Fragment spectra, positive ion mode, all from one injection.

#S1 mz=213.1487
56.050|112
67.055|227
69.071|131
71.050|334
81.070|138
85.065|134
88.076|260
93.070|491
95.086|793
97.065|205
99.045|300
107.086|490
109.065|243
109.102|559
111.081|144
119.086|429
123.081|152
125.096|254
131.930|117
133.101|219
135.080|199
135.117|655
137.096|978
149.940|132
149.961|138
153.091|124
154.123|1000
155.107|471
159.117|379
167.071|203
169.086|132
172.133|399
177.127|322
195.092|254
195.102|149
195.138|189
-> Likely formula C12H20O3 ([M+H]+, ion C12H21O3+). Estimated probability 0.91. Eluted at 155 s.
Peak formulas, by exact mass: m/z 195.138 C12H19O2+ loss of H2O; m/z 177.127 C12H17O+ loss of 2 H2O; m/z 169.086 C9H13O3+ loss of C3H8; m/z 159.117 C12H15+ loss of 3 H2O; m/z 155.107 C9H15O2+ loss of C3H6O; m/z 153.091 C9H13O2+ loss of C3H8O; m/z 137.096 C9H13O+ loss of C3H8O2; m/z 135.117 C10H15+ loss of C2H6O3; m/z 135.080 C9H11O+ loss of C3H10O2; m/z 133.101 C10H13+ loss of C2H8O3; m/z 125.096 C8H13O+ loss of C4H8O2; m/z 123.081 C8H11O+ loss of C4H10O2; m/z 119.086 C9H11+ loss of C3H10O3; m/z 111.081 C7H11O+ loss of C5H10O2; m/z 109.102 C8H13+ loss of C4H8O3; m/z 109.065 C7H9O+ loss of C5H12O2; m/z 107.086 C8H11+ loss of C4H10O3; m/z 99.045 C5H7O2+ loss of C7H14O; m/z 97.065 C6H9O+ loss of C6H12O2; m/z 95.086 C7H11+ loss of C5H10O3; m/z 93.070 C7H9+ loss of C5H12O3; m/z 85.065 C5H9O+ loss of C7H12O2; m/z 81.070 C6H9+ loss of C6H12O3; m/z 71.050 C4H7O+ loss of C8H14O2; m/z 69.071 C5H9+ loss of C7H12O3; m/z 67.055 C5H7+ loss of C7H14O3

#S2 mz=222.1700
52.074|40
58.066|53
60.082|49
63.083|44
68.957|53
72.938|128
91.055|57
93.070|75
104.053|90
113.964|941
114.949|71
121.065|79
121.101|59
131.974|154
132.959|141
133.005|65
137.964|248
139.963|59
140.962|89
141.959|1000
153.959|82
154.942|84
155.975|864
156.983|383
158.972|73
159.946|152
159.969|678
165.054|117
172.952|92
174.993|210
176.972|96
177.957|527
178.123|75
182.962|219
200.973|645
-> Best ion formula, uncertain: C10H24NO4+. This ion alone may not settle the call. Some main peaks are unassigned, so the spectrum may be mixed. Eluted at 91 s.

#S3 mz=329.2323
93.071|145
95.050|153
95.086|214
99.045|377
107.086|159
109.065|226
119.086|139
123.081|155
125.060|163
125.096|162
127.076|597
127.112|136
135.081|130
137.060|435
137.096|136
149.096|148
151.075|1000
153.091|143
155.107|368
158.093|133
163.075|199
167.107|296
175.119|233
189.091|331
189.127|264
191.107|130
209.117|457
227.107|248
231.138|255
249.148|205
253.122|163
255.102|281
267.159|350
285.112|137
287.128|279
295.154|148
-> Small ions: 155.107 C9H15O2+, 137.096 C9H13O+, 127.112 C8H15O+, 127.076 C7H11O2+, 125.096 C8H13O+, 125.060 C7H9O2+, 123.081 C8H11O+, 119.086 C9H11+, 109.065 C7H9O+, 107.086 C8H11+, 99.045 C5H7O2+, 95.086 C7H11+, 95.050 C6H7O+, 93.071 C7H9+. Eluted at 166 s.

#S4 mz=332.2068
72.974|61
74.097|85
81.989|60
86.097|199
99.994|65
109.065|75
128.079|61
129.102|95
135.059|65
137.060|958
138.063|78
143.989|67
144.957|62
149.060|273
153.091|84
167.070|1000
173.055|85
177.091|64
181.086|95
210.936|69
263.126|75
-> Best ion formula, uncertain: C16H30NO6+. Estimated probability 0.83. Eluted at 124 s.
Peak formulas, by exact mass: m/z 181.086 C10H13O3+ loss of C6H17NO3; m/z 177.091 C11H13O2+ loss of C5H17NO4; m/z 167.070 C9H11O3+ loss of C7H19NO3; m/z 153.091 C9H13O2+ loss of C7H17NO4; m/z 149.060 C9H9O2+ loss of C7H21NO4; m/z 137.060 C8H9O2+ loss of C8H21NO4; m/z 109.065 C7H9O+; m/z 86.097 C5H12N+; m/z 74.097 C4H12N+

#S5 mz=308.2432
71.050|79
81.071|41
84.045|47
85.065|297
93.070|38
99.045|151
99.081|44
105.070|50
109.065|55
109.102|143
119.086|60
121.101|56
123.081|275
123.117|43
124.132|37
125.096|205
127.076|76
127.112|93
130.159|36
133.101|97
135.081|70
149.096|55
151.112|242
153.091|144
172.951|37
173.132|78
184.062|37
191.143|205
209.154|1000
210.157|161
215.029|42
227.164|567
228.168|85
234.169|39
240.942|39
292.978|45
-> Likely formula C15H30O5 ([M+NH4]+, ion C15H34NO5+). Estimated probability 0.76. Eluted at 117 s.
Peak formulas, by exact mass: m/z 227.164 C13H23O3+ loss of C2H11NO2; m/z 209.154 C13H21O2+ loss of C2H13NO3; m/z 191.143 C13H19O+ loss of C2H15NO4; m/z 153.091 C9H13O2+ loss of C6H21NO3; m/z 151.112 C10H15O+ loss of C5H19NO4; m/z 149.096 C10H13O+ loss of C5H21NO4; m/z 135.081 C9H11O+ loss of C6H23NO4; m/z 133.101 C10H13+ loss of C5H21NO5; m/z 127.112 C8H15O+ loss of C7H19NO4; m/z 127.076 C7H11O2+ loss of C8H23NO3; m/z 125.096 C8H13O+ loss of C7H21NO4; m/z 123.117 C9H15+ loss of C6H19NO5; m/z 123.081 C8H11O+ loss of C7H23NO4; m/z 121.101 C9H13+ loss of C6H21NO5; m/z 119.086 C9H11+ loss of C6H23NO5; m/z 109.102 C8H13+ loss of C7H21NO5; m/z 109.065 C7H9O+ loss of C8H25NO4; m/z 105.070 C8H9+; m/z 99.081 C6H11O+; m/z 99.045 C5H7O2+; m/z 85.065 C5H9O+; m/z 81.071 C6H9+; m/z 71.050 C4H7O+

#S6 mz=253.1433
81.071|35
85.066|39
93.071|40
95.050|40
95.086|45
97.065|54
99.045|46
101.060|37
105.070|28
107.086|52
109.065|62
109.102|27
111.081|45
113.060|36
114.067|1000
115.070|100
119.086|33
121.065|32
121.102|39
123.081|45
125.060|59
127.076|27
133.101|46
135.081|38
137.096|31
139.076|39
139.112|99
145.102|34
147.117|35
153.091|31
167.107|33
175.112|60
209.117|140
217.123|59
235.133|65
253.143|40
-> Best ion formula, uncertain: C14H21O4+. The call may need more than this one scan. Eluted at 174 s.

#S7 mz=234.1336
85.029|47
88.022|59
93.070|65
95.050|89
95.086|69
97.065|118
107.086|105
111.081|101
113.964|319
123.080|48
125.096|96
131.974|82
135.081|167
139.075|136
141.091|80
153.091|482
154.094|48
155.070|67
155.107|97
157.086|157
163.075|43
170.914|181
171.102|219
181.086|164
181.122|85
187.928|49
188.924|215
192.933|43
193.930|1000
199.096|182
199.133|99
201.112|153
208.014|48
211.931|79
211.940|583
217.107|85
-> Best ion formula, uncertain: C10H20NO5+. Some main peaks are unassigned, so the spectrum may be mixed. Eluted at 129 s.

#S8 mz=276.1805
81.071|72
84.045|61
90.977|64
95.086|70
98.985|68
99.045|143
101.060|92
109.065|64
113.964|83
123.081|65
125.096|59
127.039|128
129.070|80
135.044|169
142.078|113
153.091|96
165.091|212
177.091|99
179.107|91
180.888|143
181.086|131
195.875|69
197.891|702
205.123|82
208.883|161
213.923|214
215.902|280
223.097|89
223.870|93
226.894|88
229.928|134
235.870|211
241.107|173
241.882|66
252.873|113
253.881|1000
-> Best ion formula, uncertain: C13H26NO5+. The call may need more than this one scan. Some main peaks are unassigned, so the spectrum may be mixed. Eluted at 121 s.

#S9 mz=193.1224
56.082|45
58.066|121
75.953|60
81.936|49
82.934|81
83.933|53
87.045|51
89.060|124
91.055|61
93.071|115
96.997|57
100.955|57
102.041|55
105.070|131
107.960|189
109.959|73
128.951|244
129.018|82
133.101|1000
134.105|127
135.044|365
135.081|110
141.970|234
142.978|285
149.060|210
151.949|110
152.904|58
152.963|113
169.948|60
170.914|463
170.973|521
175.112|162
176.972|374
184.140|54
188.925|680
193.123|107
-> Likely formula C12H16O2 ([M+H]+, ion C12H17O2+). Some main peaks are unassigned, so the spectrum may be mixed. Eluted at 66 s.

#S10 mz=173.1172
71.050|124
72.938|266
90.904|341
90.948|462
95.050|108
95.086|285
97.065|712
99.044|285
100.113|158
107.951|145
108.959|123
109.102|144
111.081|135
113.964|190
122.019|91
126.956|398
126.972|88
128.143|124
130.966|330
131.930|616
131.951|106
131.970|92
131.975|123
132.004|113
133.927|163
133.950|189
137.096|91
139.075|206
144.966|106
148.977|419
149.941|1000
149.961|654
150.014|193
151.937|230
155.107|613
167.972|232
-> Likely formula C9H16O3 ([M+H]+, ion C9H17O3+). Some main peaks are unassigned, so the spectrum may be mixed. Eluted at 82 s.

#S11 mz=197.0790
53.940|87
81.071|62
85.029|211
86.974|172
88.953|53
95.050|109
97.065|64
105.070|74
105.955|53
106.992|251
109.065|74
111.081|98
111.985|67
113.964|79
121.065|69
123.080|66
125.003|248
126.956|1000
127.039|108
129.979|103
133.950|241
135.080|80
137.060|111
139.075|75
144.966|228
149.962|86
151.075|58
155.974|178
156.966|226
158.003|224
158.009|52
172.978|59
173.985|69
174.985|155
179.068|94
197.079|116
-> Small ions: 135.080 C9H11O+, 127.039 C6H7O3+, 123.080 C8H11O+, 111.081 C7H11O+, 109.065 C7H9O+, 97.065 C6H9O+, 85.029 C4H5O2+, 81.071 C6H9+. Eluted at 75 s.

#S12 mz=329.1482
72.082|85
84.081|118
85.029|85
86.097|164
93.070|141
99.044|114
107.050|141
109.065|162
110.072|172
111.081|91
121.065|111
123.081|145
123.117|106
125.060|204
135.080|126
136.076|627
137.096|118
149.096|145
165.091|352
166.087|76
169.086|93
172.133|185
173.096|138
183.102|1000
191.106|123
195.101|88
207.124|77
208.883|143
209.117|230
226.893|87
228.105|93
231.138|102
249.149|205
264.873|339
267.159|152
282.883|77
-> Small ions: 173.096 C12H13O+, 166.087 C9H12NO2+, 149.096 C10H13O+, 137.096 C9H13O+, 136.076 C8H10NO+, 135.080 C9H11O+, 125.060 C7H9O2+, 123.117 C9H15+, 123.081 C8H11O+, 121.065 C8H9O+, 111.081 C7H11O+, 110.072 C5H8N3+, 109.065 C7H9O+, 107.050 C7H7O+, 99.044 C5H7O2+, 93.070 C7H9+, 86.097 C5H12N+, 85.029 C4H5O2+, 84.081 C5H10N+. Commonly read as 136.076 (tyrosine immonium), 110.072 (histidine immonium), 86.097 (leucine or isoleucine immonium), though other structures fit. Eluted at 145 s.

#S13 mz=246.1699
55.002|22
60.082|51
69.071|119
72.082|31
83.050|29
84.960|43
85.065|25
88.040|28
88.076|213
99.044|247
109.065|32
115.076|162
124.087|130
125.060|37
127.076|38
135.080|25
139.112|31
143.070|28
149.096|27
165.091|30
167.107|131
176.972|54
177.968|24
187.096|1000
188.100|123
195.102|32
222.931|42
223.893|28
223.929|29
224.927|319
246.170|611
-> Likely formula C12H24NO4 ([M]+, ion C12H24NO4+). Estimated probability 0.79. Eluted at 70 s.
Peak formulas, by exact mass: m/z 246.170 precursor; m/z 187.096 C9H15O4+ loss of C3H9N; m/z 167.107 C10H15O2+ loss of C2H9NO2; m/z 115.076 C6H11O2+ loss of C6H13NO2; m/z 99.044 C5H7O2+ loss of C7H17NO2; m/z 88.076 C4H10NO+ loss of C8H14O3; m/z 69.071 C5H9+ loss of C7H15NO4; m/z 60.082 C3H10N+ loss of C9H14O4

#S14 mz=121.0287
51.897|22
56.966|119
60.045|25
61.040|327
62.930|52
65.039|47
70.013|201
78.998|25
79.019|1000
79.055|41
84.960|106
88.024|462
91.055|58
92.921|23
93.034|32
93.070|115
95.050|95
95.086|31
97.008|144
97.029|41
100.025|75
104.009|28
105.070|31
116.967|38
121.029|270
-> [M+H-H2O]+ of C7H6O3; best candidate, uncertain: Salicylic acid, O=C(O)c1ccccc1O. Some main peaks are unassigned, so the spectrum may be mixed. Eluted at 96 s.

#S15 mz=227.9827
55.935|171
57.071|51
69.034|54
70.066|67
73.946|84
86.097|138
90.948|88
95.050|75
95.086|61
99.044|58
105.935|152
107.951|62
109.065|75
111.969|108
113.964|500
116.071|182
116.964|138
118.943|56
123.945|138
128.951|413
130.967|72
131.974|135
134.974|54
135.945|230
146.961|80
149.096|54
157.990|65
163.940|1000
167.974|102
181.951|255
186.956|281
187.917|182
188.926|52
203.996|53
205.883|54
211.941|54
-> Reads as inorganic or metal-containing ion. Estimated probability 0.80. Eluted at 73 s.

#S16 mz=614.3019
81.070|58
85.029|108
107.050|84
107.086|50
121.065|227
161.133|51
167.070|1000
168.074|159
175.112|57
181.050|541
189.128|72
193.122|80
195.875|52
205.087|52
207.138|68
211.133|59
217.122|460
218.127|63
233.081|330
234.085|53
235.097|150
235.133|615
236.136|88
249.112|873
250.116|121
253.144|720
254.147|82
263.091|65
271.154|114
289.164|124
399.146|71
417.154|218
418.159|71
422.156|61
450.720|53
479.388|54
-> Tentatively CC(CC=CCC(C)C(CC(=O)O)OC1OC(COC2OC(C)C(O)C(O)C2O)C(O)C(O)C1O)C(O)CC(=O)O or a related isomer (C26H44O15, [M+NH4]+). Estimated probability 0.50. Eluted at 165 s.
Structure candidates for C26H44O15 [M+NH4]+, most likely first: CC(CC=CCC(C)C(CC(=O)O)OC1OC(COC2OC(C)C(O)C(O)C2O)C(O)C(O)C1O)C(O)CC(=O)O 11%; other 89%
Peak formulas, by exact mass: m/z 271.154 C14H23O5+; m/z 253.144 C14H21O4+; m/z 249.112 C14H17O4+; m/z 235.133 C14H19O3+; m/z 235.097 C13H15O4+; m/z 233.081 C13H13O4+; m/z 217.122 C14H17O2+; m/z 211.133 C12H19O3+; m/z 205.087 C12H13O3+; m/z 193.122 C12H17O2+; m/z 189.128 C13H17O+; m/z 181.050 C9H9O4+; m/z 175.112 C12H15O+; m/z 167.070 C9H11O3+; m/z 161.133 C12H17+; m/z 121.065 C8H9O+; m/z 107.086 C8H11+; m/z 107.050 C7H7O+; m/z 85.029 C4H5O2+; m/z 81.070 C6H9+

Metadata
Organism: Homo sapiens
MS platform: Q Exactive
Study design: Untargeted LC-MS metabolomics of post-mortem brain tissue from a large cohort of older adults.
Material: brain tissue
Dataset: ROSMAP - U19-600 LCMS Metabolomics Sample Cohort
